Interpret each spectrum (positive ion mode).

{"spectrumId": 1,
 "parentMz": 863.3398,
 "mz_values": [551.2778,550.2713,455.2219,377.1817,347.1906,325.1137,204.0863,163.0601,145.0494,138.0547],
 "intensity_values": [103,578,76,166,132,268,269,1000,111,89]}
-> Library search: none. No formula scored well. Fragments with one fitting formula: 145.0494 C6H9O4+, 138.0547 C7H8NO2+. Eluted at 1.0 min.

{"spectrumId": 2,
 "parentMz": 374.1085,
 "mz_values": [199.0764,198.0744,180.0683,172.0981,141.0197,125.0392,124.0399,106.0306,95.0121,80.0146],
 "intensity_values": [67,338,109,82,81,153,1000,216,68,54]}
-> Ion C15H20NO10+, likely [M+H]+ of C15H19NO10; structure open. This scan alone may not settle the call. Confidence 0.71. Eluted at 1.0 min.
Fragment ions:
95.0121 C5H3O2+
124.0399 C6H6NO2+

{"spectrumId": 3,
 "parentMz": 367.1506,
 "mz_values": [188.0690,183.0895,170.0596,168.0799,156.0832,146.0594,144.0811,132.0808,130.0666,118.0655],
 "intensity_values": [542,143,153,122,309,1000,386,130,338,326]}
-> Tentatively 1-beta-D-Glucopyranosyl-L-tryptophan, NC(Cc1cn(C2OC(CO)C(O)C(O)C2O)c2ccccc12)C(=O)O (C17H22N2O7, [M+H]+). Class: Nucleoside and nucleotide analogues. Confidence 0.69. Eluted at 2.3 min.
Ranked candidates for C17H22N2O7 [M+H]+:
1-beta-D-Glucopyranosyl-L-tryptophan, NC(Cc1cn(C2OC(CO)C(O)C(O)C2O)c2ccccc12)C(=O)O: 0.69
Tryptophan 2-C-mannoside, NC(Cc1c(C2OC(CO)C(O)C(O)C2O)[nH]c2ccccc12)C(=O)O: 0.09
not listed: 0.22
Fragment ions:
118.0655 C8H8N+
132.0808 C9H10N+
144.0811 C10H10N+
146.0594 C9H8NO+
168.0799 C12H10N+
170.0596 C11H8NO+
183.0895 C9H13NO3+•

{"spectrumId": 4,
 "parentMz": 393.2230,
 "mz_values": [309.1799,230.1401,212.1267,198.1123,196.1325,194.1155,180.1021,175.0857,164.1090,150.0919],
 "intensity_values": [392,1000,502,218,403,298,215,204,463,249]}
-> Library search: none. No formula scored well. Eluted at 2.5 min.

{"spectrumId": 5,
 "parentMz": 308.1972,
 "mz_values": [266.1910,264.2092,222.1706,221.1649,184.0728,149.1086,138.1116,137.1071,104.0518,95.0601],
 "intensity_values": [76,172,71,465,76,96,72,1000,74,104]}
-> Ion C16H26N3O3+, likely [M+H]+ of C16H25N3O3; structure open. This scan alone may not settle the call. Confidence 0.84. Eluted at 2.5 min.
Fragment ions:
95.0601 C5H7N2+
137.1071 C8H13N2+
221.1649 C13H21N2O+ loss of C3H5NO2

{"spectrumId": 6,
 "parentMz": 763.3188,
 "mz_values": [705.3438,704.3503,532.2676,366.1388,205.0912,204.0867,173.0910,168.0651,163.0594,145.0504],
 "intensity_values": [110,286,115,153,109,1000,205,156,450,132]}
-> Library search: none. No formula scored well. Fragments with one fitting formula: 173.0910 C7H13N2O3+, 168.0651 C8H10NO3+, 145.0504 C7H5N4+. Eluted at 2.5 min.

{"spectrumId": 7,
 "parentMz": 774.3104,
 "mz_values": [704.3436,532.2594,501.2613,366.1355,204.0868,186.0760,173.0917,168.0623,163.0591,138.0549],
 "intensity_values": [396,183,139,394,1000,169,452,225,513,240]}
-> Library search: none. No formula scored well. Fragments with one fitting formula: 173.0917 C7H13N2O3+, 138.0549 C7H8NO2+. Eluted at 2.6 min.

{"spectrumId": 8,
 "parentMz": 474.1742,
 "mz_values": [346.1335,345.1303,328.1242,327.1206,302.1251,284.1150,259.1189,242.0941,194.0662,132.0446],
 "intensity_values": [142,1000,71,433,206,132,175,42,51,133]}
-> [M+H]+ of C20H23N7O7, probably Folinic acid, Nc1nc(=O)c2c([nH]1)NCC(CNc1ccc(C(=O)NC(CCC(=O)O)C(=O)O)cc1)N2C=O. Class: Carboxylic acids and derivatives. Confidence 0.75. Eluted at 2.6 min.
Ranked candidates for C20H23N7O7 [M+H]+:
Folinic acid, Nc1nc(=O)c2c([nH]1)NCC(CNc1ccc(C(=O)NC(CCC(=O)O)C(=O)O)cc1)N2C=O: 0.75
CN1C(=O)c2nc(N)nc(=O)n2CC1CNc1ccc(C(=O)NC(CCC(=O)O)C(=O)O)cc1: 0.05
10-Formyltetrahydrofolate, Nc1nc2c(c(=O)[nH]1)NC(CN(C=O)c1ccc(C(=O)NC(CCC(=O)O)C(=O)O)cc1)CN2: 0.03
not listed: 0.17
Fragment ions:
132.0446 C8H6NO+
259.1189 C13H15N4O2+
284.1150 C16H16N2O3+•
302.1251 C14H16N5O3+
345.1303 C15H17N6O4+

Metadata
Species: Mus musculus
Instrument: maXis
Preparation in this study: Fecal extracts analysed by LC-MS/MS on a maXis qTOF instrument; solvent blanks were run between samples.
Time: 48 hours
Method: maXis qTOF, LC-MS/MS
Material: feces
Treatment: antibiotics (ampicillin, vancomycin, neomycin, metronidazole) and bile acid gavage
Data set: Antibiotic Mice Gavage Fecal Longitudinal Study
